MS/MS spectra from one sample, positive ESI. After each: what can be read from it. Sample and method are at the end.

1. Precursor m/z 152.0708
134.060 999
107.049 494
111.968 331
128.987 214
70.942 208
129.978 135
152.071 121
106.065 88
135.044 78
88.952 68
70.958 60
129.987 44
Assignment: C8H10NO2+; most likely C8H9NO2 as [M+H]+. No structure assigned. Confidence 0.90. Observed at 0.3 min.
Peaks: 152.071 = precursor; 135.044 = C8H7O2+ loss of NH3; 134.060 = C8H8NO+ loss of H2O; 107.049 = C7H7O+ loss of CH3NO; 106.065 = C7H8N+ loss of CH2O2

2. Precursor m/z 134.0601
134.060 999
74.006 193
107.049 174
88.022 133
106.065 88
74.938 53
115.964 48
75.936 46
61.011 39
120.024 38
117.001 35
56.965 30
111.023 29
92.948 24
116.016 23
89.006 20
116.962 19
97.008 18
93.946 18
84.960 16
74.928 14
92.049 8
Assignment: Ion formula probably C8H8NO+. Observed at 0.3 min.

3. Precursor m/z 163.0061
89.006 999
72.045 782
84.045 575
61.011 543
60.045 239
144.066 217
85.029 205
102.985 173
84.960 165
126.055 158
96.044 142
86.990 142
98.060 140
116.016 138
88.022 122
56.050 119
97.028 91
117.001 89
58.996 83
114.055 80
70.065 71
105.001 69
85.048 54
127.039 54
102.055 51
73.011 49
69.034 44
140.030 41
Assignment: C5H7O4S+; most likely C5H6O4S as [M+H]+. No structure assigned. Observed at 0.4 min.

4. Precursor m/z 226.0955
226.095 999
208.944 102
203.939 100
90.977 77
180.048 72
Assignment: Ion formula C11H13N3NaO+; adduct and structure open. Another ion of the same compound would help confirm this. Observed at 0.7 min.

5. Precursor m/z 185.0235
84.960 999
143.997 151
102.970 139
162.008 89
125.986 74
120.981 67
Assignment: Likely calcium adduct ion: CaC5H9N2O3+. Confidence 0.93. Observed at 0.9 min.

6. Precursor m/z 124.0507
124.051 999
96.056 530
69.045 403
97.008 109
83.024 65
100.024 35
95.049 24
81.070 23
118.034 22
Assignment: C5H6N3O+; most likely C5H5N3O as [M+H]+. No structure assigned. Confidence 0.83. Observed at 0.9 min.
Peaks: 124.051 = precursor; 96.056 = C4H6N3+ loss of CO; 83.024 = C3H3N2O+ loss of C2H3N; 69.045 = C3H5N2+ loss of C2HNO

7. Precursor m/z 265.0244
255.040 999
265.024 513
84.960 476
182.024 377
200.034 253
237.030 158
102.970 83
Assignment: Likely calcium adduct ion: CaC8H9N4O4+. Confidence 0.63. Observed at 0.9 min.

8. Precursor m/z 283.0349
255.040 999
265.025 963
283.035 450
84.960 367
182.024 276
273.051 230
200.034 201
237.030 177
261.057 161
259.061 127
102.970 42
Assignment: Neutral losses: H2O to 265.025, CO to 255.040, CH2O2 to 237.030. No formula scored well. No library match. Observed at 1.0 min.

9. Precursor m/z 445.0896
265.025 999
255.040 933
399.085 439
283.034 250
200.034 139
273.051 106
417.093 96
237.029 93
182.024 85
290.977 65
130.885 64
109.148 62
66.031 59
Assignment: No formula scored well. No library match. Observed at 1.0 min.

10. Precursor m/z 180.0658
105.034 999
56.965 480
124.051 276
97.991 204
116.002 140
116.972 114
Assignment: Ion formula C9H10NO3+; adduct and structure open. Observed at 1.5 min.

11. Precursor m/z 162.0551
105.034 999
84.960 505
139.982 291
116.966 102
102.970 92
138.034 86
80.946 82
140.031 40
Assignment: Ion formula probably C9H8NO2+. Confidence 0.90. Observed at 1.5 min.
Peaks: 105.034 = C7H5O+ loss of C2H3NO
Chance of each structure: Hippuric acid, O=C(O)CNC(=O)c1ccccc1 as [M+H-H2O]+ 0.30; 2-phenyloxazol-5(4H)-one, O=C1CN=C(c2ccccc2)O1 as [M+H]+ 0.03; other 0.67

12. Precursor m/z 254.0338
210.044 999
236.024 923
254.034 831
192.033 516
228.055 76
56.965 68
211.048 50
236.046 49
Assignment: Likely calcium adduct ion: CaC9H12NO5+. Confidence 0.61. Observed at 1.5 min.

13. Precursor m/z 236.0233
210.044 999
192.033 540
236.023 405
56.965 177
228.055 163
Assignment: Likely calcium adduct ion: CaC9H10NO4+. Confidence 0.58. Observed at 1.6 min.

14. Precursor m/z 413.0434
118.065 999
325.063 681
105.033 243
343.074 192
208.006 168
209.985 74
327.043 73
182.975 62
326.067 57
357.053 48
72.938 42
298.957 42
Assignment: Likely iron adduct ion: FeC18H17N2O6+. Confidence 0.65. Observed at 1.6 min.

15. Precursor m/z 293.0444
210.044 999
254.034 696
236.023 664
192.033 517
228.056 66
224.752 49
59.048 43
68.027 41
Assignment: Likely calcium adduct ion: CaC11H13N2O5+. Confidence 0.75. Observed at 1.6 min.

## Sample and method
Acquired on: Q Exactive
Sample metadata: method: C18 reversed-phase UHPLC, Q Exactive, LC-MS/MS; material: Sigma chemical standard mixture; run type: standard
Data set: ONR - Primary - Standards
Tags: metabolomics, ONR, SEED, Standards
